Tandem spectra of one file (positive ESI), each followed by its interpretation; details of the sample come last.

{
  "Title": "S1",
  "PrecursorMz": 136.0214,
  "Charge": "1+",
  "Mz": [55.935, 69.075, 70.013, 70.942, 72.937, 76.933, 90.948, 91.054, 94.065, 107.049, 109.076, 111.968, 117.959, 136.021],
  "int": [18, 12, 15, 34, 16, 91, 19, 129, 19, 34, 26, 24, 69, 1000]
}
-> Reads as inorganic or metal-containing ion. This scan alone may not settle the call. Confidence 0.78. Retention 3.2 min.

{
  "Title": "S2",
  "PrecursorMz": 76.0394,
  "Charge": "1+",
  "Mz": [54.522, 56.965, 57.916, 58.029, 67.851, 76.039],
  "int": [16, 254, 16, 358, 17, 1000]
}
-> Losses from the precursor: H2O to 58.029. [M+H]+ of C2H5NO2; best candidate, uncertain: Glycine, NCC(=O)O. Likely class: Carboxylic acids and derivatives. Confidence 0.64. Retention 3.3 min.
Possible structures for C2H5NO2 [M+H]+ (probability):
  Glycine, NCC(=O)O 0.64
  2-hydroxyacetamide, NC(=O)CO 0.08
  Acetohydroxamic acid, CC(=O)NO 0.04
  none of these 0.24

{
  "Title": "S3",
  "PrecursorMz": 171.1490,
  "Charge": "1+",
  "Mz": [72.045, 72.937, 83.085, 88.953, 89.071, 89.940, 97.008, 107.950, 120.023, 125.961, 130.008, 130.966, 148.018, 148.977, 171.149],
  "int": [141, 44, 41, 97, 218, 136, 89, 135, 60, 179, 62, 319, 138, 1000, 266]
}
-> Tentative composition C9H19N2O+. Some main peaks are unassigned, so the spectrum may be mixed. Retention 3.3 min.

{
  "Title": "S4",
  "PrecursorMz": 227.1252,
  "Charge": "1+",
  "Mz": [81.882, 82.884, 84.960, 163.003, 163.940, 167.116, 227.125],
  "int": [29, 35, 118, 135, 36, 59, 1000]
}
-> Reads as inorganic or metal-containing ion. This scan alone may not settle the call. Confidence 0.78. Retention 3.2 min.

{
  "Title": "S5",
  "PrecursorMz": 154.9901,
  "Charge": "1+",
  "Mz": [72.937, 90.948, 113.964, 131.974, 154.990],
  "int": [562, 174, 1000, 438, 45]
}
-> Reads as inorganic or metal-containing ion. Confidence 0.80. Retention 3.2 min.

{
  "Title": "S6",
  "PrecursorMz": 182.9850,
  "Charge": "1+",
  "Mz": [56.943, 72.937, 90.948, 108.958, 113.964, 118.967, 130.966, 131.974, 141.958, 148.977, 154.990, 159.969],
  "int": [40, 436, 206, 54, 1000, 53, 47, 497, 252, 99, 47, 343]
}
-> Reads as inorganic or metal-containing ion. Confidence 0.80. Retention 3.3 min.

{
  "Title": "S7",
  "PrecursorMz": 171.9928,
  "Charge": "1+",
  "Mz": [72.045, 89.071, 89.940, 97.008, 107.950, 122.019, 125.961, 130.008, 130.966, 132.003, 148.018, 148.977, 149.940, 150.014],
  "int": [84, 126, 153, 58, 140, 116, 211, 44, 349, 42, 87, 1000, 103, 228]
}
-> Reads as inorganic or metal-containing ion. Confidence 0.80. Retention 3.3 min.

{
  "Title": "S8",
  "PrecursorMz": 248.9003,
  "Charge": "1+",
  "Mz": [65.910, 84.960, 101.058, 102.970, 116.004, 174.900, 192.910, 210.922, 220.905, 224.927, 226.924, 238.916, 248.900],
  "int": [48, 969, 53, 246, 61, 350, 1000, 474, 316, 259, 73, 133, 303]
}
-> Reads as inorganic or metal-containing ion. Confidence 0.80. Retention 3.3 min.

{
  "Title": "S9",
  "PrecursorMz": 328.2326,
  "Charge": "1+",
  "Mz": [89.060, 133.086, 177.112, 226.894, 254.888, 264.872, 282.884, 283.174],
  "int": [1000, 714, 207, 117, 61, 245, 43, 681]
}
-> Losses from the precursor: C2H7N to 283.174. Tentative composition C14H34NO7+. Likely class: Organooxygen compounds. Confidence 0.71. Retention 3.2 min.
Possible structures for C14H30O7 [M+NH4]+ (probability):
  CCOCCOCCOCCOCCOCCOCCO 0.28
  CCC(O)COCCOCCOCCOCCOCCO 0.07
  none of these 0.65

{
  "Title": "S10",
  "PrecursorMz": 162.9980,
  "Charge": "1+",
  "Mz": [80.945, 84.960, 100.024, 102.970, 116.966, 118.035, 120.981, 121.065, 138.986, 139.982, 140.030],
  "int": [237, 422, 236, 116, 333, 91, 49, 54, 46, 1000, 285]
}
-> Reads as inorganic or metal-containing ion. Confidence 0.80. Retention 3.2 min.

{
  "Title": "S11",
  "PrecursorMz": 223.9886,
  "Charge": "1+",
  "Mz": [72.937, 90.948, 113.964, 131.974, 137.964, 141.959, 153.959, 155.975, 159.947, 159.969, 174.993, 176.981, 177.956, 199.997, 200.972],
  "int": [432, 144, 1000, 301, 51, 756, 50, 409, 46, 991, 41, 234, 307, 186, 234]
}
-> Reads as inorganic or metal-containing ion. Confidence 0.80. Retention 3.2 min.

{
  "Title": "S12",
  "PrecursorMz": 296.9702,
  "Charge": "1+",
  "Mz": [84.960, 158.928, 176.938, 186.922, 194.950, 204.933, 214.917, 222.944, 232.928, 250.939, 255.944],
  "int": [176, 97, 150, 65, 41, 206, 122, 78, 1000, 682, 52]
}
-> Reads as inorganic or metal-containing ion. Confidence 0.80. Retention 3.4 min.

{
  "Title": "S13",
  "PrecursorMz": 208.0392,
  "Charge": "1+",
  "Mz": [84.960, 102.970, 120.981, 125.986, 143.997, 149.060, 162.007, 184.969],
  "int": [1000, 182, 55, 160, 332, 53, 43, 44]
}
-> Probably not a sample metabolite as such: calcium adduct ion, CaC7H10N3O2+. Confidence 0.80. Retention 3.3 min.

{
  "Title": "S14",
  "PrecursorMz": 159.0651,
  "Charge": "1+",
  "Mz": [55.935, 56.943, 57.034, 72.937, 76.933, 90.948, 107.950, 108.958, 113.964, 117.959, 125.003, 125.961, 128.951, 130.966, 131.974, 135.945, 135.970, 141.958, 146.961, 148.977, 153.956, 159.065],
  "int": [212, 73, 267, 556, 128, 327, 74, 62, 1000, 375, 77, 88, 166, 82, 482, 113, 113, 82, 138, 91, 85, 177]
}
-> Tentative composition C7H11O4+. The call may need more than this one scan. Some main peaks are unassigned, so the spectrum may be mixed. Retention 3.3 min.

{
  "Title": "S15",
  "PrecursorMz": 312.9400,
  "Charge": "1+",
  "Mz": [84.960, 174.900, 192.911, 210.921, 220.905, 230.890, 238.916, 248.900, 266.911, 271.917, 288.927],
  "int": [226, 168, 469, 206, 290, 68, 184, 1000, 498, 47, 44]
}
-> Reads as inorganic or metal-containing ion. Confidence 0.80. Retention 3.2 min.

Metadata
Source given for the study: food fermentation metagenome
Acquired on: Q Exactive
Preparation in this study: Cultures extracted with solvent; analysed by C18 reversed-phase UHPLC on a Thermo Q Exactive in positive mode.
Study design: Untargeted metabolomics of cheese-associated microbial cultures, including bacterial and fungal isolates grown alone and in co-culture with E. coli strains. The design includes monocultures and pairwise co-cultures plus solvent, wash and standard runs.
Method: C18 RP-UHPLC positive, Q Exactive
Dataset: cheese cultures - Jan 2018
Keywords: cheese, bacteria, fungi, untargeted
